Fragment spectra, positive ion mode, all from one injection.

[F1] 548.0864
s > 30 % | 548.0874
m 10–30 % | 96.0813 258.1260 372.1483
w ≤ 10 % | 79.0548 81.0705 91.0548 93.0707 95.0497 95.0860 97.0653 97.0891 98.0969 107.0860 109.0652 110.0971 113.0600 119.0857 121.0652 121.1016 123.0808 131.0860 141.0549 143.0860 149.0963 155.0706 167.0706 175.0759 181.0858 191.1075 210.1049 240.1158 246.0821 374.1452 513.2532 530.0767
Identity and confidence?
Mass differences fit H2O to 530.0767. Fragments with one fitting formula: 167.0706 C9H11O3+, 155.0706 C8H11O3+, 149.0963 C10H13O+, 143.0860 C11H11+, 141.0549 C7H9O3+, 131.0860 C10H11+, 123.0808 C8H11O+, 121.1016 C9H13+, 121.0652 C8H9O+, 119.0857 C9H11+, 113.0600 C6H9O2+, 110.0971 C7H12N+, 109.0652 C7H9O+, 107.0860 C8H11+, 98.0969 C6H12N+, 97.0653 C6H9O+, 96.0813 C6H10N+, 95.0860 C7H11+, 95.0497 C6H7O+, 91.0548 C7H7+, 81.0705 C6H9+, 79.0548 C6H7+. Tentative formulas, best first: C19H27NNaO12S2+ 0.26. It comes off at 8.9 min.

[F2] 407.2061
s > 30 % | 193.0495 [C10H9O4+] 264.2683
m 10–30 % | 115.0756 [C6H11O2+] 126.0315 [C6H6O3+•] 143.0703 [C7H11O3+] 269.1534 [C18H21O2+ (loss of C4H10O5)] 283.1326 297.1481 315.1588 375.1803 [C21H27O6+ (loss of CH4O)] 407.2068 [C22H31O7+ (precursor)]
w ≤ 10 % | 81.0704 [C6H9+] 82.0656 93.0704 [C7H9+] 95.0860 [C7H11+] 107.0858 [C8H11+] 119.0859 [C9H11+] 157.1010 [C12H13+] 171.1165 [C13H15+] 173.0956 [C12H13O+] 185.0966 [C13H13O+] 189.0907 [C12H13O2+] 199.1117 [C14H15O+] 227.1066 [C15H15O2+ (loss of C7H16O5)] 241.1228 [C16H17O2+ (loss of C6H14O5)] 255.1012 255.1385 [C17H19O2+ (loss of C5H12O5)] 269.1174 287.1282 [C17H19O4+ (loss of C5H12O3)] 311.1640 [C20H23O3+ (loss of C2H8O4)] 315.1225 325.1433 [C20H21O4+ (loss of C2H10O3)] 329.1751 [C20H25O4+ (loss of C2H6O3)] 347.1855 [C20H27O5+ (loss of C2H4O2)] 357.1707 [C21H25O5+ (loss of CH6O2)] 372.2654
What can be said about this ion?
Likely formula C22H30O7 ([M+H]+, ion C22H31O7+). It comes off at 9.0 min.

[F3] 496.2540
s > 30 % | 81.0705 [C6H9+] 93.0705 [C7H9+] 95.0858 [C7H11+] 105.0701 [C8H9+] 107.0858 [C8H11+] 109.0650 [C7H9O+] 119.0856 [C9H11+] 121.1013 [C9H13+] 122.0965 131.0858 [C10H11+] 145.1011 [C11H13+] 157.1013 [C12H13+] 159.0807 [C11H11O+] 159.1171 [C12H15+] 177.0909 [C11H13O2+] 182.1539 [C11H20NO+] 203.1060 229.1224 [C15H17O2+] 267.1393 [C18H19O2+] 295.1331 309.1488 327.1599 341.1385 341.1730 351.1590 [C22H23O4+ (loss of C3H15NO5)] 369.1714 [C22H25O5+ (loss of C3H13NO4)] 387.1348 387.1839 397.1633 401.1970 [C23H29O6+ (loss of C2H9NO3)] 415.1768 [C23H27O7+ (loss of C2H11NO2)] 419.2137 429.1914 [C24H29O7+ (loss of CH9NO2)] 447.1576 447.2123 461.2186 [C25H33O8+ (loss of H2O + NH3)]
What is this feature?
Ion formula C25H38NO9+; adduct and structure open. A better scan would help confirm this. It comes off at 9.1 min.

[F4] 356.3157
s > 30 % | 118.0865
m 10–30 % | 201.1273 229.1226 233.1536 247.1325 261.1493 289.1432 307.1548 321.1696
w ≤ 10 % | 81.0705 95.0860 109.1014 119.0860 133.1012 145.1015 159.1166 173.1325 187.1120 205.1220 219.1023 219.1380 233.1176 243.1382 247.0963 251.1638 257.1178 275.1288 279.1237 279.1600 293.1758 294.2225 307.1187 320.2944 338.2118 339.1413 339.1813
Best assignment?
Likely formula C21H41NO3 ([M+H]+, ion C21H42NO3+). It comes off at 9.1 min.

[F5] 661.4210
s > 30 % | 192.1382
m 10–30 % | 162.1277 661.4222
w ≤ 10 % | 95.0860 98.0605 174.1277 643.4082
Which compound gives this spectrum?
Tentative formulas, best first: C40H57N2O6+ 0.69. The first would be C40H56N2O6 as [M+H]+. Assuming C40H57N2O6+: peaks explained: 192.1382 C12H18NO+, 174.1277 C12H16N+, 162.1277 C11H16N+, 95.0860 C7H11+. It comes off at 9.1 min.

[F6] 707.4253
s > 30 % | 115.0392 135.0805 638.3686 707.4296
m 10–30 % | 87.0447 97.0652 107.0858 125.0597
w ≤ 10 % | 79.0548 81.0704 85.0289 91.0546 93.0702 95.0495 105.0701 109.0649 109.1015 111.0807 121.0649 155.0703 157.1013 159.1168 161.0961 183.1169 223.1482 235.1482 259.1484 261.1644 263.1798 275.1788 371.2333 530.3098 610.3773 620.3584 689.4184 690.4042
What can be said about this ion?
Fragments with one fitting formula: 161.0961 C11H13O+, 159.1168 C12H15+, 157.1013 C12H13+, 155.0703 C8H11O3+, 135.0805 C9H11O+, 125.0597 C7H9O2+, 121.0649 C8H9O+, 115.0392 C5H7O3+, 109.1015 C8H13+, 109.0649 C7H9O+, 107.0858 C8H11+, 105.0701 C8H9+, 97.0652 C6H9O+, 95.0495 C6H7O+, 93.0702 C7H9+, 91.0546 C7H7+, 87.0447 C4H7O2+, 85.0289 C4H5O2+, 81.0704 C6H9+, 79.0548 C6H7+. Tentative formulas, best first: C41H59N2O8+ 0.12. It comes off at 9.0 min.

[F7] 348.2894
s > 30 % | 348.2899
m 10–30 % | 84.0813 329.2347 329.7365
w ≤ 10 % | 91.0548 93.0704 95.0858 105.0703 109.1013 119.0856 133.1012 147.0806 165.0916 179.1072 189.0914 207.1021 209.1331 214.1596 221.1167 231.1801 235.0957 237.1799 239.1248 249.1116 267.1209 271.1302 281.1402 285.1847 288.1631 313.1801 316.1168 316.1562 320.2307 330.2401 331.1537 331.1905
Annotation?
Tentative composition C22H38NO2+. It comes off at 9.0 min.

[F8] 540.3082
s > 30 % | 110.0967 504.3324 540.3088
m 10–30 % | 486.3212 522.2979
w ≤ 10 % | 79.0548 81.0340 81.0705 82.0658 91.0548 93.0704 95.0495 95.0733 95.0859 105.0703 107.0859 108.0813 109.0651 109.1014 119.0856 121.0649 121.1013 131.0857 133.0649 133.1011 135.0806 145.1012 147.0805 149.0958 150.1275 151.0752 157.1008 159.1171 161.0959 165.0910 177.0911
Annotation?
Mass differences fit H2O to 522.2979, HCl to 504.3324. Fragments with one fitting formula: 110.0967 C7H12N+, 93.0704 C7H9+, 81.0705 C6H9+. Tentative formulas, best first: C29H47ClNO6+ 0.15. It comes off at 9.0 min.

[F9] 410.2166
s > 30 % | 109.0652 [C7H9O+] 119.0857 [C9H11+] 137.0596 [C8H9O2+] 147.0803 [C10H11O+] 171.1165 [C13H15+] 179.1065 [C11H15O2+] 197.0808 [C10H13O4+] 199.1118 [C14H15O+] 217.1220 [C14H17O2+ (loss of C7H15NO5)] 227.1070 231.1376 [C15H19O2+ (loss of C6H13NO5)] 241.1227 245.1171 [C15H17O3+ (loss of C6H15NO4)] 255.1381 259.1330 [C16H19O3+ (loss of C5H13NO4)] 273.1484 [C17H21O3+ (loss of C4H11NO4)] 277.1431 [C16H21O4+ (loss of C5H11NO3)] 283.1329 [C18H19O3+ (loss of C3H13NO4)] 287.1641 [C18H23O3+ (loss of C3H9NO4)] 297.1483 [C19H21O3+ (loss of C2H11NO4)] 301.1432 [C18H21O4+ (loss of C3H11NO3)] 305.1747 [C18H25O4+ (loss of C3H7NO3)] 315.1588 [C19H23O4+ (loss of C2H9NO3)] 329.1381 333.1693 343.1538 [C20H23O5+ (loss of CH9NO2)] 347.1854 [C20H27O5+ (loss of CH5NO2)] 361.1642 365.1956 375.1792 393.1911 [C21H29O7+ (loss of NH3)]
m 10–30 % | 203.1069 [C13H15O2+] 213.1269 227.1420 245.1536 [C16H21O2+ (loss of C5H11NO5)] 269.1531
Identity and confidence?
Likely formula C21H28O7 ([M+NH4]+, ion C21H32NO7+). It comes off at 9.0 min.

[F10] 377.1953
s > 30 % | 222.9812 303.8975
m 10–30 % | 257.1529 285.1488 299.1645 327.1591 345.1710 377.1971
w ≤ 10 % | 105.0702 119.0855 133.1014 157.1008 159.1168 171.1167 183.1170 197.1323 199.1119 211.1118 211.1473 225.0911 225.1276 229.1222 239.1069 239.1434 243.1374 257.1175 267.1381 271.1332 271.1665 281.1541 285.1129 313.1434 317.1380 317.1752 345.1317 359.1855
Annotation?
Ion formula C21H29O6+; adduct and structure open. May be an in-source fragment. Some main peaks are unassigned, so the spectrum may be mixed. It comes off at 8.9 min.

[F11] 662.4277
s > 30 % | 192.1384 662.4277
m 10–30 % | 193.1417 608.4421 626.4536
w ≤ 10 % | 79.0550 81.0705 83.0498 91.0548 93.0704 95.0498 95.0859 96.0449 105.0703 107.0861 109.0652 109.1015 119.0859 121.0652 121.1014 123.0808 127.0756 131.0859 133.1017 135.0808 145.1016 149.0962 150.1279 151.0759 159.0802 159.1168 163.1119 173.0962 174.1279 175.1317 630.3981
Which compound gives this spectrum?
Mass differences fit HCl to 626.4536. Fragments with one fitting formula: 174.1279 C12H16N+, 173.0962 C12H13O+, 163.1119 C11H15O+, 159.1168 C12H15+, 151.0759 C9H11O2+, 150.1279 C10H16N+, 149.0962 C10H13O+, 145.1016 C11H13+, 135.0808 C9H11O+, 133.1017 C10H13+, 131.0859 C10H11+, 127.0756 C7H11O2+, 123.0808 C8H11O+, 121.1014 C9H13+, 121.0652 C8H9O+, 119.0859 C9H11+, 109.1015 C8H13+, 109.0652 C7H9O+, 107.0861 C8H11+, 105.0703 C8H9+, 96.0449 C5H6NO+, 95.0859 C7H11+, 95.0498 C6H7O+, 93.0704 C7H9+, 91.0548 C7H7+, 83.0498 C5H7O+, 81.0705 C6H9+. It comes off at 9.2 min.

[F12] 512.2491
s > 30 % | 93.0703 [C7H9+] 95.0497 [C6H7O+] 105.0702 [C8H9+] 107.0863 [C8H11+] 109.0654 [C7H9O+] 119.0860 [C9H11+] 121.1013 [C9H13+] 131.0861 [C10H11+] 133.1012 [C10H13+] 145.1016 [C11H13+] 147.1170 [C11H15+] 151.0750 [C9H11O2+] 155.0703 [C8H11O3+] 157.1015 [C12H13+] 159.1171 [C12H15+] 173.0955 [C12H13O+] 229.1226 [C15H17O2+] 269.1176 [C17H17O3+] 283.1330 293.1164 297.1482 311.1277 325.1431 339.1220 343.1548 353.1383 357.1698 367.1520 371.1479 385.1635 403.1766 [C22H27O7+ (loss of C3H11NO3)] 413.1545 417.1916 [C23H29O7+ (loss of C2H9NO3)] 431.1699 [C23H27O8+ (loss of C2H11NO2)] 445.1811 463.1986 [C24H31O9+ (loss of CH7NO)]
Annotation?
Likely formula C25H34O10 ([M+NH4]+, ion C25H38NO10+). It comes off at 9.1 min.

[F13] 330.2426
s > 30 % | 79.0548 [C6H7+] 81.0705 [C6H9+] 91.0548 [C7H7+] 105.0703 [C8H9+] 126.0915 [C7H12NO+] 133.1013 [C10H13+ (loss of C11H19NO2)] 175.1117 [C12H15O+ (loss of C9H17NO)] 189.0910 [C12H13O2+ (loss of C9H19N)] 221.1166 249.1118 281.1381 312.2320 [C21H30NO+ (loss of H2O)] 330.2426 [C21H32NO2+ (precursor)]
m 10–30 % | 83.0862 [C6H11+] 84.0813 [C5H10N+] 93.0704 [C7H9+] 95.0859 [C7H11+] 98.0969 [C6H12N+] 107.0859 [C8H11+] 109.0651 [C7H9O+] 117.0701 [C9H9+] 119.0857 [C9H11+] 129.0700 [C10H9+] 131.0856 [C10H11+ (loss of C11H21NO2)] 143.0856 [C11H11+ (loss of C10H21NO2)] 145.1012 [C11H13+ (loss of C10H19NO2)] 147.0805 [C10H11O+ (loss of C11H21NO)] 157.1013 [C12H13+ (loss of C9H19NO2)] 161.0960 [C11H13O+ (loss of C10H19NO)] 171.1166 [C13H15+ (loss of C8H17NO2)] 175.0757 [C11H11O2+ (loss of C10H21N)] 179.1065 [C11H15O2+ (loss of C10H17N)] 189.1270 [C13H17O+ (loss of C8H15NO)] 192.1379 [C12H18NO+ (loss of C9H14O)] 193.1223 [C12H17O2+ (loss of C9H15N)] 217.0860
Identity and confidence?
Likely formula C21H31NO2 ([M+H]+, ion C21H32NO2+). It comes off at 9.2 min.

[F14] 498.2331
s > 30 % | 89.0425 91.0547 [C7H7+] 93.0703 [C7H9+] 95.0860 [C7H11+] 105.0702 [C8H9+] 107.0858 [C8H11+] 110.0968 119.0858 [C9H11+] 131.0858 [C10H11+] 145.1014 [C11H13+] 157.1010 [C12H13+] 241.1227 [C16H17O2+] 268.1542 [C14H22NO4+] 301.1434 [C18H21O4+ (loss of C6H15NO6)] 311.1273 329.1377 343.1537 371.1485 389.1564 403.1704 417.1484 431.1610 449.1752 462.3210
m 10–30 % | 109.0651 [C7H9O+] 128.1070 133.1017 [C10H13+] 143.0855 [C11H11+] 269.1178 [C17H17O3+] 283.1325 297.1121 325.1432 339.1566 353.1755 [C22H25O4+ (loss of C2H11NO6)] 357.1313 399.1370
Annotation?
Ion formula C24H36NO10+; adduct and structure open. A better scan would help confirm this. It comes off at 8.9 min.

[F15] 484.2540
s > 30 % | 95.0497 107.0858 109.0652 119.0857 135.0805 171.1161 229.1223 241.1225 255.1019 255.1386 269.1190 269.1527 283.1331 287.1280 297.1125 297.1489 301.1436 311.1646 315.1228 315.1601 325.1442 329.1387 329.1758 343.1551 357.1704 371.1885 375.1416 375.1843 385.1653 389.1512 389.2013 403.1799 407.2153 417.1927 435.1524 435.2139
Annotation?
Tentative composition C24H38NO9+. It comes off at 9.2 min.

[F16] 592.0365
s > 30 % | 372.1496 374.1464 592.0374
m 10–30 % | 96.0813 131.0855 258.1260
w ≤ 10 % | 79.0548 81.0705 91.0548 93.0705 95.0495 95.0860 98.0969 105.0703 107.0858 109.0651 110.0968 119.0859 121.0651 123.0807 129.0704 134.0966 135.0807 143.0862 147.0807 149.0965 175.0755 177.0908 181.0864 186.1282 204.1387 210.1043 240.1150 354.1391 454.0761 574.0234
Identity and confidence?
Fragments with one fitting formula: 143.0862 C11H11+, 131.0855 C10H11+, 119.0859 C9H11+, 110.0968 C7H12N+, 107.0858 C8H11+, 105.0703 C8H9+, 98.0969 C6H12N+, 96.0813 C6H10N+, 95.0495 C6H7O+, 93.0705 C7H9+, 91.0548 C7H7+, 79.0548 C6H7+. It comes off at 9.0 min.

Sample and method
Source given for the study: environmental samples
Mass spectrometer: Q Exactive
Run details: setting: California Current Ecosystem, open ocean; material: seawater dissolved organic matter; extract: solid-phase extraction, PPL cartridge
Project: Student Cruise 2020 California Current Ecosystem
